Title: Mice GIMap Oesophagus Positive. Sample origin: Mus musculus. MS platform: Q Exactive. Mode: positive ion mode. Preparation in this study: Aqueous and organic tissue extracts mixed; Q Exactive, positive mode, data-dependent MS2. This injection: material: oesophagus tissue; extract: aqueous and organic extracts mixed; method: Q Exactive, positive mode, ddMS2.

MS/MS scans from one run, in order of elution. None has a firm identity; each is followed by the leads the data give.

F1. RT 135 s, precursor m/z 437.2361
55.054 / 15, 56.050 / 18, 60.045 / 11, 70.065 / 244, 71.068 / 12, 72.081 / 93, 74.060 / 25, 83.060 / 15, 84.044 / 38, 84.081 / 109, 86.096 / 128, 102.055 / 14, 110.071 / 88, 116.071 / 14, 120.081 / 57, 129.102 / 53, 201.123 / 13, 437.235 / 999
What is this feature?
Small ions: 129.102 C6H13N2O+, 120.081 C8H10N+, 116.071 C5H10NO2+, 110.071 C5H8N3+, 102.055 C4H8NO2+, 86.096 C5H12N+, 84.081 C5H10N+, 84.044 C4H6NO+, 83.060 C4H7N2+, 74.060 C3H8NO+, 72.081 C4H10N+, 70.065 C4H8N+, 56.050 C3H6N+, 55.054 C4H7+. Commonly read as 120.081 (phenylalanine immonium), 110.071 (histidine immonium), 86.096 (leucine or isoleucine immonium), though other structures fit.

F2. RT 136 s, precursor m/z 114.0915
55.018 / 5 C3H3O+ (loss of C3H9N), 55.055 / 10 C4H7+ (loss of C2H5NO), 67.054 / 9 C5H7+ (loss of CH5NO), 68.050 / 24 C4H6N+ (loss of C2H6O), 69.070 / 70 C5H9+ (loss of CH3NO), 70.037 / 5, 71.086 / 7 C5H11+ (loss of HNCO), 72.044 / 8 C3H6NO+ (loss of C3H6), 72.081 / 10 C4H10N+ (loss of C2H2O), 72.937 / 15, 79.054 / 102 C6H7+ (loss of H2O + NH3), 86.071 / 22, 86.096 / 10 C5H12N+ (loss of CO), 96.081 / 71 C6H10N+ (loss of H2O), 97.065 / 28 C6H9O+ (loss of NH3), 104.082 / 6, 114.091 / 999 C6H12NO+ precursor
Which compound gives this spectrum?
[M+H]+ of C6H11NO, probably Caprolactam, OC1=NCCCCC1.
Ranked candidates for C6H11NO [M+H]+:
- Caprolactam, OC1=NCCCCC1: 71%
- Cyclohexanone oxime, ON=C1CCCCC1: 7%
- other: 22%

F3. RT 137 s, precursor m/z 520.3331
70.065 / 524, 72.081 / 197, 76.022 / 153, 81.033 / 93 C5H5O+, 84.044 / 168, 84.081 / 280, 86.096 / 271, 87.044 / 81 C4H7O2+, 89.060 / 999 C4H9O2+, 110.071 / 134, 120.081 / 85, 129.102 / 157, 133.086 / 628 C6H13O3+, 177.113 / 190 C8H17O4+, 179.048 / 100 C13H7O+, 308.091 / 110, 355.168 / 104, 503.306 / 155 C22H47O12+ (loss of NH3)
Identity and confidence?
Tentative composition C22H50NO12+. This scan alone may not settle the call.

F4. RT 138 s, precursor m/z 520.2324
70.065 / 999 C4H8N+, 72.081 / 313 C4H10N+, 76.022 / 964 C2H6NS+, 81.034 / 695 C5H5O+, 84.044 / 605 C4H6NO+, 84.081 / 432 C5H10N+, 86.096 / 625 C5H12N+, 89.060 / 653 C4H9O2+, 116.016 / 407 C4H6NOS+, 129.102 / 392 C6H13N2O+, 133.086 / 415 C6H13O3+, 162.022 / 532 C5H8NO3S+, 177.033 / 300, 179.048 / 798, 252.142 / 337 C14H22NOS+, 308.091 / 830 C10H18N3O6S+, 337.158 / 406 C17H25N2O3S+, 355.168 / 740 C17H27N2O4S+
Which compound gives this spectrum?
Tentative composition C22H38N3O9S+.
Ranked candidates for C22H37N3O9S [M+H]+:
- CCCCCC(O)C(O)C=CC(CC=O)SCC(NC(=O)CCC(N)C(=O)O)C(=O)NCC(=O)O (in silico): 8%
- CCCCCC(O)C=CC(O)C(CC=O)SCC(NC(=O)CCC(N)C(=O)O)C(=O)NCC(=O)O (in silico): 3%
- other: 89%

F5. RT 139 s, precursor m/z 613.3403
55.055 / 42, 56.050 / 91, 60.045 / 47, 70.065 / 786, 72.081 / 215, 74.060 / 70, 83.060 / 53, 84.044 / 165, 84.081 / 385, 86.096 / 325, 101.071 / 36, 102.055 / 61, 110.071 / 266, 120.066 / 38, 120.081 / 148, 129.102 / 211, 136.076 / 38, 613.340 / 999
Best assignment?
Small ions: 129.102 C6H13N2O+, 120.081 C8H10N+, 110.071 C5H8N3+, 102.055 C4H8NO2+, 86.096 C5H12N+, 84.081 C5H10N+, 84.044 C4H6NO+, 83.060 C4H7N2+, 74.060 C3H8NO+, 72.081 C4H10N+, 70.065 C4H8N+, 60.045 C2H6NO+, 56.050 C3H6N+, 55.055 C4H7+. Commonly read as 120.081 (phenylalanine immonium), 110.071 (histidine immonium), 86.096 (leucine or isoleucine immonium), though other structures fit. Ranked ion formulas (unconfirmed): C25H45N10O8+ (score 0.09, explains 94%).

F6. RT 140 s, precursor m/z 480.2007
70.065 / 245 C4H8N+, 76.022 / 299 C2H6NS+, 84.044 / 900 C4H6NO+, 85.011 / 345 C4H5S+, 86.006 / 359 C3H4NS+, 86.096 / 213 C5H12N+, 86.990 / 614 C3H3OS+, 112.021 / 343 C5H6NS+, 114.037 / 240 C5H8NS+, 116.016 / 322 C4H6NOS+, 130.050 / 393 C5H8NO3+, 139.112 / 231 C9H15O+, 142.032 / 401 C6H8NOS+, 143.027 / 345 C5H7N2OS+, 177.033 / 279, 189.033 / 999, 215.048 / 477, 333.148 / 538 C14H25N2O5S+
Which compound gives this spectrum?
C19H34N3O9S+; most likely C19H33N3O9S as [M+H]+. No structure assigned.

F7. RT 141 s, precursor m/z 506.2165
58.995 / 165 C2H3S+, 70.065 / 320 C4H8N+, 76.022 / 503 C2H6NS+, 84.044 / 233 C4H6NO+, 84.081 / 133 C5H10N+, 86.096 / 210 C5H12N+, 93.070 / 161 C7H9+, 116.016 / 274 C4H6NOS+, 121.101 / 240 C9H13+, 155.052 / 131 C8H11OS+, 162.022 / 303 C5H8NO3S+, 179.048 / 327, 274.147 / 140 C13H24NO3S+, 308.091 / 175 C10H18N3O6S+, 359.163 / 999 C16H27N2O5S+, 377.175 / 137 C16H29N2O6S+, 431.184 / 151 C19H31N2O7S+ (loss of C2H5NO2), 506.214 / 132 C21H36N3O9S+ precursor
Annotation?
C21H36N3O9S+; most likely C21H35N3O9S as [M+H]+. No structure assigned. Class: Carboxylic acids and derivatives.

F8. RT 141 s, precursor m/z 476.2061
55.055 / 232 C4H7+, 67.054 / 155 C5H7+, 69.034 / 847 C4H5O+, 70.065 / 154 C4H8N+, 76.022 / 951 C2H6NS+, 81.034 / 157 C5H5O+, 81.070 / 242 C6H9+, 83.086 / 174 C6H11+, 84.044 / 285 C4H6NO+, 95.049 / 168 C6H7O+, 116.016 / 274 C4H6NOS+, 130.050 / 191 C5H8NO3+, 162.022 / 506 C5H8NO3S+, 169.122 / 183 C10H17O2+, 177.033 / 154, 179.048 / 999, 233.059 / 266, 308.091 / 661 C10H18N3O6S+
What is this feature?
Tentative composition C20H34N3O8S+. Class: Carboxylic acids and derivatives.
Ranked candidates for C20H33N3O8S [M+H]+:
- CCCCCC1OC1C(CC=O)SCC(NC(=O)CCC(N)C(=O)O)C(=O)NCC(=O)O (in silico): 7%
- CCCCCC(O)C(C=CC=O)SCC(NC(=O)CCC(N)C(=O)O)C(=O)NCC(=O)O (in silico): 4%
- other: 89%

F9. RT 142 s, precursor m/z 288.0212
65.039 / 110 C5H5+, 68.050 / 174 C4H6N+, 92.049 / 284 C6H6N+, 93.053 / 317, 108.044 / 670 C6H6NO+, 109.048 / 717, 110.060 / 96 C6H8NO+, 113.060 / 170 C6H9O2+, 114.063 / 105, 132.076 / 103, 156.011 / 844 C6H6NO2S+, 157.015 / 999, 158.007 / 131, 159.010 / 115 C6H7O3S+, 198.185 / 208, 244.191 / 96, 256.166 / 104, 288.020 / 758 C10H11ClN3O3S+ precursor
Which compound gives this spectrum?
Tentative composition C10H11ClN3O3S+. This scan alone may not settle the call.
Ranked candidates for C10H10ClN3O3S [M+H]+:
- Cc1onc(NS(=O)(=O)c2ccc(N)cc2)c1Cl: 41%
- other: 59%

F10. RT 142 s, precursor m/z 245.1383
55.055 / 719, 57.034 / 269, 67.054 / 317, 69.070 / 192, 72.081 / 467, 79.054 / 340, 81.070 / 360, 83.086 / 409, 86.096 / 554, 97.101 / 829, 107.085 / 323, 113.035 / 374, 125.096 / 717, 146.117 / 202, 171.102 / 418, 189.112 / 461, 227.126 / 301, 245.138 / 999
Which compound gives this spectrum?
Precursor loses C6H10O5 to 83.086. Small ions: 171.102 C9H15O3+, 125.096 C8H13O+, 107.085 C8H11+, 97.101 C7H13+, 86.096 C5H12N+, 83.086 C6H11+, 81.070 C6H9+, 79.054 C6H7+, 72.081 C4H10N+, 69.070 C5H9+, 67.054 C5H7+, 57.034 C3H5O+, 55.055 C4H7+. Commonly read as 86.096 (leucine or isoleucine immonium), though other structures fit.

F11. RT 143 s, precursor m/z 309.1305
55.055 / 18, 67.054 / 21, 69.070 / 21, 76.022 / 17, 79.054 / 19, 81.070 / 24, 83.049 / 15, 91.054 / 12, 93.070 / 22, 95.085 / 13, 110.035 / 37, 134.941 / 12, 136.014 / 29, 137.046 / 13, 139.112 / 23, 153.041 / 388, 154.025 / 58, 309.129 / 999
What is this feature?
Tentative composition C14H22NaO6+. This ion alone may not settle the call.

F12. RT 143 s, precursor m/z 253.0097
58.995 / 52 C2H3S+, 67.054 / 21, 77.006 / 26, 81.070 / 23, 164.016 / 76 C8H6NOS+ (loss of C2H3NOS), 177.012 / 999 C8H5N2OS+ (loss of C2H4OS), 207.988 / 151 C9H6NOS2+ (loss of CH3NO), 225.015 / 113 C9H9N2OS2+ (loss of CO), 234.999 / 21, 235.983 / 108 C10H6NO2S2+ (loss of NH3), 253.010 / 565 C10H9N2O2S2+ precursor
Which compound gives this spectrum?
Tentatively Oc1ccc2nc(C3=NC(O)CS3)sc2c1 (C10H8N2O2S2, [M+H]+). Class: Benzothiazoles.
Ranked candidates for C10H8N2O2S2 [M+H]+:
- Oc1ccc2nc(C3=NC(O)CS3)sc2c1: 63%
- Oc1cccc2sc(C3=NC(O)CS3)nc12 (in silico): 3%
- other: 34%

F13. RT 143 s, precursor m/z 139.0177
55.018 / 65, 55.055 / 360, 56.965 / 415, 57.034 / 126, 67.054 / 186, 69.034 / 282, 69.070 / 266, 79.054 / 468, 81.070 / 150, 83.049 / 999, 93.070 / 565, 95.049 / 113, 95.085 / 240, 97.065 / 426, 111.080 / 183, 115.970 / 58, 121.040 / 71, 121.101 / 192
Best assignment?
Small ions: 57.034 C3H5O+, 55.055 C4H7+.

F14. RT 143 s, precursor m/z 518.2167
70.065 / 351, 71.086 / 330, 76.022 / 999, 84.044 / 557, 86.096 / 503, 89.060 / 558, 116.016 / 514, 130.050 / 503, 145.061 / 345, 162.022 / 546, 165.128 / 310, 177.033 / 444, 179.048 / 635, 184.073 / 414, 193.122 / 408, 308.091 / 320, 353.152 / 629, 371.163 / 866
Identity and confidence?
Small ions: 165.128 C11H17O+, 145.061 C5H9N2O3+, 130.050 C5H8NO3+, 89.060 C4H9O2+, 86.096 C5H12N+, 84.044 C4H6NO+, 71.086 C5H11+, 70.065 C4H8N+. Commonly read as 89.060 (polyethylene glycol unit), 84.044 (glutamate or glutamine fragment), 70.065 (proline immonium), though other structures fit. Ranked ion formulas (unconfirmed): C22H36N3O9S+ (score 0.28, explains 100%). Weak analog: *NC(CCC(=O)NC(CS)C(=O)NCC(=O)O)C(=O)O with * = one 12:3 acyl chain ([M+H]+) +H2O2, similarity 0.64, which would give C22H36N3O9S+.

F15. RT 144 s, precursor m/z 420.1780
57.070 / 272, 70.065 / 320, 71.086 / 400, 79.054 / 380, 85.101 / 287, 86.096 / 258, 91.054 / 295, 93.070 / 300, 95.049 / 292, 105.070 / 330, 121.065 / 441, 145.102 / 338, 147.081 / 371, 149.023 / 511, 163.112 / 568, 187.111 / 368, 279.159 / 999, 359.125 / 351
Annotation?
Precursor loses C2H8NO4P to 279.159. Ranked ion formulas (unconfirmed): C18H31NO8P+ (score 0.61, explains 96%); C23H27NNaO5+ (score 0.21, explains 95%); C19H31ClNO7+ (score 0.18, explains 91%). If C18H31NO8P+: fragments: 359.125 C16H24O7P+, 279.159 C16H23O4+, 187.111 C13H15O+, 163.112 C11H15O+, 149.023 C8H5O3+, 147.081 C10H11O+, 145.102 C11H13+, 121.065 C8H9O+, 105.070 C8H9+, 95.049 C6H7O+, 93.070 C7H9+, 91.054 C7H7+, 86.096 C5H12N+, 85.101 C6H13+, 79.054 C6H7+, 71.086 C5H11+, 70.065 C4H8N+, 57.070 C4H9+.

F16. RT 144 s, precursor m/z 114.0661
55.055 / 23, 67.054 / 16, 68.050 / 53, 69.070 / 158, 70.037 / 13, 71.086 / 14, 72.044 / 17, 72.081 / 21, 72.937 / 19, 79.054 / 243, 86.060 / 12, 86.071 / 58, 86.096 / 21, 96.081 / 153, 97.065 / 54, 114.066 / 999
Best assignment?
Composition C4H8N3O+; not identified further.

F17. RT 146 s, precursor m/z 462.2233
60.081 / 140 C3H10N+, 73.028 / 106 C3H5O2+, 76.022 / 160, 84.044 / 157 C4H6NO+, 86.096 / 467 C5H12N+, 89.060 / 171 C4H9O2+, 104.107 / 920 C5H14NO+, 116.016 / 98, 125.000 / 284, 130.050 / 98 C5H8NO3+, 162.022 / 134, 177.033 / 237, 179.048 / 159 C13H7O+, 184.073 / 999, 297.126 / 73, 315.138 / 154, 333.148 / 116, 462.226 / 368 C19H38NNaO8P+ precursor
What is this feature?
Tentative composition C19H38NNaO8P+. This ion alone may not settle the call.

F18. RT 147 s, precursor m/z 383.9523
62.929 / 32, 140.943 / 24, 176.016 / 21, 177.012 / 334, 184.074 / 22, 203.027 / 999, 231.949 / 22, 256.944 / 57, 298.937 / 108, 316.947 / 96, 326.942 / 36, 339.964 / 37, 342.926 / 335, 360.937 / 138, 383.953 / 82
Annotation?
Reads as inorganic or metal-containing ion.

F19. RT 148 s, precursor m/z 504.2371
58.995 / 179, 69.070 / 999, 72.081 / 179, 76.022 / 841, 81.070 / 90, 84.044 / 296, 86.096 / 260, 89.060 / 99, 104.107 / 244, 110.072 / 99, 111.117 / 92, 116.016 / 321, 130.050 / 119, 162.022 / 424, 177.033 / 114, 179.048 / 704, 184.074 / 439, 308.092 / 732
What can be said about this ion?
Small ions: 130.050 C5H8NO3+, 111.117 C8H15+, 110.072 C5H8N3+, 104.107 C5H14NO+, 89.060 C4H9O2+, 86.096 C5H12N+, 84.044 C4H6NO+, 81.070 C6H9+, 72.081 C4H10N+, 69.070 C5H9+. Commonly read as 104.107 (choline), 84.044 (glutamate or glutamine fragment), though other structures fit. Ranked ion formulas (unconfirmed): C22H38N3O8S+ (score 0.23, explains 94%).

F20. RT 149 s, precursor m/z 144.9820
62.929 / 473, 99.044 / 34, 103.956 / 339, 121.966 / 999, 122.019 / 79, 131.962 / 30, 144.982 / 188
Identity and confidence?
Reads as inorganic or metal-containing ion.

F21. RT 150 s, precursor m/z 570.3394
60.081 / 123 C3H10N+, 67.054 / 22, 70.065 / 32, 71.073 / 45, 86.096 / 459 C5H12N+, 98.984 / 36, 104.107 / 556 C5H14NO+, 125.000 / 259 C2H6O4P+, 184.073 / 999 C5H15NO4P+, 412.209 / 60 C17H35NO8P+, 452.241 / 45 C20H39NO8P+, 534.320 / 52 C26H49NO8P+ (loss of 2 H2O), 552.331 / 76 C26H51NO9P+ (loss of H2O), 570.340 / 84 C26H53NO10P+ precursor
Which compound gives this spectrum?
A weak lead: LPC 18:1;O3, C26H52NO10P, [M+H]+. This scan alone may not settle the call.

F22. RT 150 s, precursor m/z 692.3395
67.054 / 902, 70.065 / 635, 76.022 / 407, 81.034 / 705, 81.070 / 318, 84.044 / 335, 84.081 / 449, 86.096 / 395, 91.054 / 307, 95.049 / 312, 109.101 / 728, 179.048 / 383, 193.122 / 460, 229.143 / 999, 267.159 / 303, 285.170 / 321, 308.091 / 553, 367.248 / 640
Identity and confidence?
Small ions: 109.101 C8H13+, 95.049 C6H7O+, 91.054 C7H7+, 86.096 C5H12N+, 84.081 C5H10N+, 84.044 C4H6NO+, 81.070 C6H9+, 81.034 C5H5O+, 70.065 C4H8N+, 67.054 C5H7+. Commonly read as 91.054 (benzyl or tropylium), 86.096 (leucine or isoleucine immonium), 84.081 (lysine or pipecolate immonium), though other structures fit.

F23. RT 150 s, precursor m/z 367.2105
55.055 / 296 C4H7+, 59.049 / 268 C3H7O+, 67.054 / 391 C5H7+, 69.070 / 262 C5H9+, 79.054 / 407 C6H7+, 81.034 / 300 C5H5O+, 81.070 / 477 C6H9+, 83.049 / 165 C5H7O+, 91.054 / 278 C7H7+, 93.070 / 298 C7H9+, 95.049 / 231 C6H7O+, 95.086 / 361 C7H11+, 105.070 / 243 C8H9+, 107.049 / 449 C7H7O+, 119.085 / 183 C9H11+, 275.201 / 356 C18H27O2+ (loss of H5NaO4), 349.200 / 178, 367.208 / 999 C18H32NaO6+ precursor
What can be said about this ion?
C18H32NaO6+; most likely C18H32O6 as [M+Na]+. No structure assigned.

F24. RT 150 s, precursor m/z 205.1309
67.054 / 54 C5H7+, 79.054 / 78 C6H7+, 91.054 / 104 C7H7+, 93.070 / 56 C7H9+, 105.070 / 60 C8H9+, 107.050 / 51 C7H7O+ (loss of C3H11N2Na), 113.964 / 43, 117.070 / 91 C9H9+ (loss of CH9N2NaO), 131.086 / 106 C10H11+ (loss of H7N2NaO), 135.081 / 54 C9H11O+ (loss of CH7N2Na), 145.065 / 56, 145.101 / 96, 149.024 / 43, 159.118 / 27, 164.017 / 131, 177.091 / 27, 178.120 / 520 C9H17NNaO+ (loss of HCN), 205.132 / 999 C10H18N2NaO+ precursor
Which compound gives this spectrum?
Tentative composition C10H18N2NaO+. This scan alone may not settle the call.

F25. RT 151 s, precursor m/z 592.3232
60.081 / 153 C3H10N+, 70.065 / 41 C4H8N+, 71.073 / 62, 72.081 / 22, 84.081 / 40, 86.096 / 540 C5H12N+, 98.984 / 41 H4O4P+, 104.107 / 716 C5H14NO+, 125.000 / 307 C2H6O4P+, 184.073 / 999 C5H15NO4P+, 556.303 / 23, 574.314 / 99 C28H49NO9P+ (loss of H2O), 592.324 / 104 C28H51NO10P+ precursor
Which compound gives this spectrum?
Tentatively 2-(prostaglandin H2)-glycero-3-phosphocholine, CCCCCC(O)C=CC1C2CC(OO2)C1CC=CCCCC(=O)OC(CO)COP(=O)([O-])OCC[N+](C)(C)C or a related isomer (C28H50NO10P, [M+H]+). Class: Fatty Acyls.
Ranked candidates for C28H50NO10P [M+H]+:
- 2-(prostaglandin H2)-glycero-3-phosphocholine, CCCCCC(O)C=CC1C2CC(OO2)C1CC=CCCCC(=O)OC(CO)COP(=O)([O-])OCC[N+](C)(C)C: 17%
- 2-(prostaglandin E2)-glycero-3-phosphocholine, CCCCCC(O)C=CC1C(O)CC(=O)C1CC=CCCCC(=O)OC(CO)COP(=O)([O-])OCC[N+](C)(C)C: 12%
- other: 71%
